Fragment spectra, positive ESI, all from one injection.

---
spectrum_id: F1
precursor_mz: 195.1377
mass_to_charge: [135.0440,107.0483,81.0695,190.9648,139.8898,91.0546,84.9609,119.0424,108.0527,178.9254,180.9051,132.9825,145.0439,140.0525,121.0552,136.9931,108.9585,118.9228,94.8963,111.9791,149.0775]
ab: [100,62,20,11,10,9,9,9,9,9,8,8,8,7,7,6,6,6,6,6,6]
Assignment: The ion is C12H19O2+. This scan alone may not settle the call. Much of the strong signal is not assigned to this ion. Eluted at 4.1 min.

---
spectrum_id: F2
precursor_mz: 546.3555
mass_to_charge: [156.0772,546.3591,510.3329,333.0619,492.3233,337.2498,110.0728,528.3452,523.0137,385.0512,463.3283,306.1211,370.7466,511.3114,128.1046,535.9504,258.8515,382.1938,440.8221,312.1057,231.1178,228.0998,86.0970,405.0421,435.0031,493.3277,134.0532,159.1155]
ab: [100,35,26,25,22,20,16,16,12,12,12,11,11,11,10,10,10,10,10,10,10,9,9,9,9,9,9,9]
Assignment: Tentative composition C30H48N3O6+. (p = 0.80). Eluted at 3.4 min.
Assigned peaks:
86.0970 = C5H12N+
156.0772 = C6H10N3O2+
231.1178 = C18H15+
306.1211 = C15H18N2O5+•
337.2498 = C19H33N2O3+
463.3283 = C27H45NO5+•
492.3233 = C30H42N3O3+ (3 H2O lost)
510.3329 = C30H44N3O4+ (2 H2O lost)
528.3452 = C30H46N3O5+ (H2O lost)
546.3591 = C30H48N3O6+ precursor

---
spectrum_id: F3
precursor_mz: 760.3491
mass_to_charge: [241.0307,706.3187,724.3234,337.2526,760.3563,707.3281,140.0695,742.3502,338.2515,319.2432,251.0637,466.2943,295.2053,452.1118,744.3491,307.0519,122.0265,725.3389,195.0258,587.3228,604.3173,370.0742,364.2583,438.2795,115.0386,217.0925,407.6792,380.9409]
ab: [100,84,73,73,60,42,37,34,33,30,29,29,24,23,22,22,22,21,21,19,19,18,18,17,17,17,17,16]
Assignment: Losses from the precursor: 3 H2O to 706.3187. By mass alone: 115.0386 C5H7O3+. No formula scored well. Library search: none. Eluted at 3.6 min.

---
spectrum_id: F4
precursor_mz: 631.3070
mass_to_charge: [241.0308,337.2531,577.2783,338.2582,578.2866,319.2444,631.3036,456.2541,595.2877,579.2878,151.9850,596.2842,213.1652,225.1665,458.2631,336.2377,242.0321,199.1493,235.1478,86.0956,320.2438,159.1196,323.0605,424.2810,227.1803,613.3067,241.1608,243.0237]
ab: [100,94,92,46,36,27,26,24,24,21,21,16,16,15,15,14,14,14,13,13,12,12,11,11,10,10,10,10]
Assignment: Ion C30H51N2O8S2+, likely [M+H]+ of C30H50N2O8S2; structure open. Likely class: Steroids and steroid derivatives. (p = 0.88). Eluted at 3.7 min.
Ranked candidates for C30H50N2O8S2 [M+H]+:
CC(CCC(=O)NC(CSSCC(N)C(=O)O)C(=O)O)C1CCC2C3C(O)CC4CC(O)CCC4(C)C3CC(O)C12C (in silico) (0.23)
something else (0.77)
Assigned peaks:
86.0956 = C5H12N+
159.1196 = C9H19S+
199.1493 = C15H19+
225.1665 = C14H25S+
227.1803 = C17H23+
241.1608 = C14H25OS+
319.2444 = C21H35S+
577.2783 = C30H45N2O5S2+ (3 H2O lost)
578.2866 = C30H46N2O5S2+•
579.2878 = C27H49NO8S2+•
595.2877 = C30H47N2O6S2+ (2 H2O lost)
631.3036 = C30H51N2O8S2+ precursor

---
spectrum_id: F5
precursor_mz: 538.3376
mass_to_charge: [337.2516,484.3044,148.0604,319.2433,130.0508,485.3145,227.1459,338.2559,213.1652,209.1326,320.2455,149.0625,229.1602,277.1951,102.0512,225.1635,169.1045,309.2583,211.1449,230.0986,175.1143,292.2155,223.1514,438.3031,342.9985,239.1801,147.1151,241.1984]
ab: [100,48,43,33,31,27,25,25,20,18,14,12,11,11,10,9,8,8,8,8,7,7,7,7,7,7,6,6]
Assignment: The ion is C29H48NO8+. This scan alone may not settle the call. Eluted at 4.1 min.

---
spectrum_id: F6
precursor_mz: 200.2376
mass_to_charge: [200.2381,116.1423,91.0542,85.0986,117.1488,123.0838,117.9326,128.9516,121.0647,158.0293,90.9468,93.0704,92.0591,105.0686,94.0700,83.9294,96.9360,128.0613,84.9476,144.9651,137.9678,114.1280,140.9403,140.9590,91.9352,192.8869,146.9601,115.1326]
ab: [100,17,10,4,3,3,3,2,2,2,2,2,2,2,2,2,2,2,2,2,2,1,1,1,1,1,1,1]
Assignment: Tentative composition C13H30N+. Eluted at 3.8 min.

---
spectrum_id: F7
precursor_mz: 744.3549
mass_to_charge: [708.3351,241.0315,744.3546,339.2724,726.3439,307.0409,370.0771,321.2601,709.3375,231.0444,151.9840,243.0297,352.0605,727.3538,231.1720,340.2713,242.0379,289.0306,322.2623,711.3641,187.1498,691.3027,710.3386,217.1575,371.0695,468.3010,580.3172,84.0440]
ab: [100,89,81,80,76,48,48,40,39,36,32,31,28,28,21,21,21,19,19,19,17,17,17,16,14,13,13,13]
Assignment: Losses from the precursor: H2O to 726.3439, 2 H2O to 708.3351. By mass alone: 84.0440 C4H6NO+. No formula scored well. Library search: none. Eluted at 4.1 min.

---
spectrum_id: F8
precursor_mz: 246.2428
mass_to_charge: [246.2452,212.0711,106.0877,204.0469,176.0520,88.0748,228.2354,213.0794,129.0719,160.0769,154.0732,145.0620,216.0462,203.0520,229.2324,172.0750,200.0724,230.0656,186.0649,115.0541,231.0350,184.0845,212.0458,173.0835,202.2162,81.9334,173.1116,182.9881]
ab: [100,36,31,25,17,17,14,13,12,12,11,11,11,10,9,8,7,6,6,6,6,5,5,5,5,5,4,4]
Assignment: By mass alone: 88.0748 C4H10NO+. No formula scored well. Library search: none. Eluted at 3.6 min.

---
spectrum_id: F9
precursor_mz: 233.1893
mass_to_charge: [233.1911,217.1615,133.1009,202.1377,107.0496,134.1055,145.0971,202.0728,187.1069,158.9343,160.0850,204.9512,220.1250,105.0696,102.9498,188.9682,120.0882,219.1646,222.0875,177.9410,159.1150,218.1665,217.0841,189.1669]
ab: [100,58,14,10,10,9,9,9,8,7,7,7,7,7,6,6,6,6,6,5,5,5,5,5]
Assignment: The ion is C16H25O+. This scan alone may not settle the call. Eluted at 4.1 min.

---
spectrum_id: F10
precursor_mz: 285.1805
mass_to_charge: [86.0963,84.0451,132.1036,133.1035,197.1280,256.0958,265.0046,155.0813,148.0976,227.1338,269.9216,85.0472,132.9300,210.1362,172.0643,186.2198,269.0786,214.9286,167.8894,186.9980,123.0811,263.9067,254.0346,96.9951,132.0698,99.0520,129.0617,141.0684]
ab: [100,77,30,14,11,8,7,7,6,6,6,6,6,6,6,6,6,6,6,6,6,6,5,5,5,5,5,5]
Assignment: Tentative composition C14H25N2O4+. Likely class: Carboxylic acids and derivatives. (p = 0.65). Eluted at 3.5 min.
Assigned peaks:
84.0451 = C4H6NO+
86.0963 = C5H12N+
123.0811 = C8H11O+
148.0976 = C6H14NO3+
155.0813 = C7H11N2O2+
197.1280 = C10H17N2O2+ (C4H8O2 lost)

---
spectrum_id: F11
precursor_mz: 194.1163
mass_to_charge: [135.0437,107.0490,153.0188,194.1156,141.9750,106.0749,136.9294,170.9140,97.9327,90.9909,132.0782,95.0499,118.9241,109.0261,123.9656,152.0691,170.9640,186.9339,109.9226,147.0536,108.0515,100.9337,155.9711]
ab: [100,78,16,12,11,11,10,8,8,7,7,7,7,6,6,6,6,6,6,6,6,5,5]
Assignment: The ion is C11H16NO2+. This scan alone may not settle the call. (p = 0.97). Eluted at 3.7 min.
Assigned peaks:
95.0499 = C6H7O+ (C5H9NO lost)
107.0490 = C7H7O+ (C4H9NO lost)
135.0437 = C8H7O2+ (C3H9N lost)
194.1156 = C11H16NO2+ precursor

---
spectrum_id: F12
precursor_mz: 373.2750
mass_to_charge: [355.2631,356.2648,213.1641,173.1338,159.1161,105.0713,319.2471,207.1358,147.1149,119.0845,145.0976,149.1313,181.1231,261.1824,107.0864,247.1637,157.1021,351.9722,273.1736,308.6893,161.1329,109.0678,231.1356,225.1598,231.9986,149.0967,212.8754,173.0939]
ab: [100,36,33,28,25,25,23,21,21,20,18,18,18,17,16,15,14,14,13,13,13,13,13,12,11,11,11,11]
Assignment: The ion is C24H37O3+. Eluted at 4.0 min.

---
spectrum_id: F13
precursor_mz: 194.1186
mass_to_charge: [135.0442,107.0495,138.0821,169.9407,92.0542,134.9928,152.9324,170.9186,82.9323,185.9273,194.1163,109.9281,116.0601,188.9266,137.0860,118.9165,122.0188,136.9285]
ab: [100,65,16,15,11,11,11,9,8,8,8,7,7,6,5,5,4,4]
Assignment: The ion is C11H16NO2+. This scan alone may not settle the call. (p = 0.97). Eluted at 3.9 min.
Ranked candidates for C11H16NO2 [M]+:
(4-carboxyphenyl)methyl-trimethylazanium, C[N+](C)(C)Cc1ccc(C(=O)O)cc1 (0.24)
something else (0.76)
Assigned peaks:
107.0495 = C7H7O+ (C4H9NO lost)
135.0442 = C8H7O2+ (C3H9N lost)
194.1163 = C11H16NO2+ precursor

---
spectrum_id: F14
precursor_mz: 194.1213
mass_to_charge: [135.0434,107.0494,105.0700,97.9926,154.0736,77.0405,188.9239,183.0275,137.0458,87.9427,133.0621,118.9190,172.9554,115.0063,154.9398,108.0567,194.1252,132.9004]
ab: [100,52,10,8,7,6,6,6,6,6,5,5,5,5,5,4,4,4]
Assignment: No formula scored well. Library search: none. Eluted at 3.7 min.

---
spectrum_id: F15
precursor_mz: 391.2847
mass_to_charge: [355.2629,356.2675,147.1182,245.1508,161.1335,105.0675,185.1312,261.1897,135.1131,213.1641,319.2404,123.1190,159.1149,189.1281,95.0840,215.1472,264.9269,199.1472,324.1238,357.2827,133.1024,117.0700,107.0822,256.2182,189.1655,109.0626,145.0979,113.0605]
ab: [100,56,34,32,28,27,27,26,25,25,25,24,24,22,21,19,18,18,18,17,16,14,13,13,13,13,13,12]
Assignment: The ion is C24H39O4+. Eluted at 4.0 min.

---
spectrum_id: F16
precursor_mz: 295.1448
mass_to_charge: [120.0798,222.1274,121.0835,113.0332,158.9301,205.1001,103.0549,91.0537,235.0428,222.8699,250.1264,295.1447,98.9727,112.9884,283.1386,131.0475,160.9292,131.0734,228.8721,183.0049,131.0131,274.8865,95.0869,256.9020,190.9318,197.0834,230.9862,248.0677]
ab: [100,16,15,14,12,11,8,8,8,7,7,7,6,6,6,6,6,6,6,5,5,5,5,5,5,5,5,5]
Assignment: Tentative composition C18H19N2O2+. (p = 0.55). Eluted at 3.5 min.
Assigned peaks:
91.0537 = C7H7+
103.0549 = C8H7+
120.0798 = C8H10N+
205.1001 = C16H13+ (C2H6N2O2 lost)
222.1274 = C16H16N+ (C2H3NO2 lost)
295.1447 = C18H19N2O2+ precursor

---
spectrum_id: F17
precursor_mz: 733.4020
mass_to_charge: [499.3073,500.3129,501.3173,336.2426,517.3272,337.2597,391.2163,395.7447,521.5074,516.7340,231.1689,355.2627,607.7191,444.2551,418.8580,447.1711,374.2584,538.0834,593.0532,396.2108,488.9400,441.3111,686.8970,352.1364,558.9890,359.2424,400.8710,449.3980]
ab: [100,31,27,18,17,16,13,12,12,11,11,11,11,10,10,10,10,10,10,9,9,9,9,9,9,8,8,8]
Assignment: Tentative composition C36H61O15+. This scan alone may not settle the call. Eluted at 3.8 min.

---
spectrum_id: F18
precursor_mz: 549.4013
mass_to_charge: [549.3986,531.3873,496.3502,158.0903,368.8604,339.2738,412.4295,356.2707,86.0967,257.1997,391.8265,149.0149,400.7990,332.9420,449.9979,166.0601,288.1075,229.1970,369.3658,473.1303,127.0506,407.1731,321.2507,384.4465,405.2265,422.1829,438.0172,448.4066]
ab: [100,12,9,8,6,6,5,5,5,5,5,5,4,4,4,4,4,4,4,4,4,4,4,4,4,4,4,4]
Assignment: The ion is C30H53N4O5+. This scan alone may not settle the call. Eluted at 4.0 min.

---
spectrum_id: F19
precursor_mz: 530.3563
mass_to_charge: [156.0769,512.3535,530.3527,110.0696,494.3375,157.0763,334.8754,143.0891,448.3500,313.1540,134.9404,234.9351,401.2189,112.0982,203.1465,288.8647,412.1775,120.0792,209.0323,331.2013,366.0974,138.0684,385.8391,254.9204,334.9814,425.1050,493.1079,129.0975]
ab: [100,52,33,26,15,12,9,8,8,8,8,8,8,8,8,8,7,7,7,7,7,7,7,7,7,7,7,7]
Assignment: Ion C30H48N3O5+, likely [M+H]+ of C30H47N3O5; structure open. This scan alone may not settle the call. (p = 0.72). Eluted at 3.9 min.
Ranked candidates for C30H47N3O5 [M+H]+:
His-CDCA, CC(CCC(=O)NC(Cc1cnc[nH]1)C(=O)O)C1CCC2C3C(O)CC4CC(O)CCC4(C)C3CCC12C (0.13)
His-DCA, CC(CCC(=O)NC(Cc1cnc[nH]1)C(=O)O)C1CCC2C3CCC4CC(O)CCC4(C)C3CC(O)C12C (0.04)
something else (0.83)
Assigned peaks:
156.0769 = C6H10N3O2+
157.0763 = C10H9N2+
313.1540 = C18H21N2O3+
331.2013 = C19H27N2O3+
494.3375 = C30H44N3O3+ (2 H2O lost)
530.3527 = C30H48N3O5+ precursor

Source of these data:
Source given for the study: multiple bacteria species
Instrument: maXis
Extract: methanol
Medium: fecal culture medium with bile salts
Time: 72 h anaerobic incubation
Method: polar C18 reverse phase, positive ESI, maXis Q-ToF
Material: bacterial culture
Strain: Bifidobacterium sp. 12_1_47BFAA
Title: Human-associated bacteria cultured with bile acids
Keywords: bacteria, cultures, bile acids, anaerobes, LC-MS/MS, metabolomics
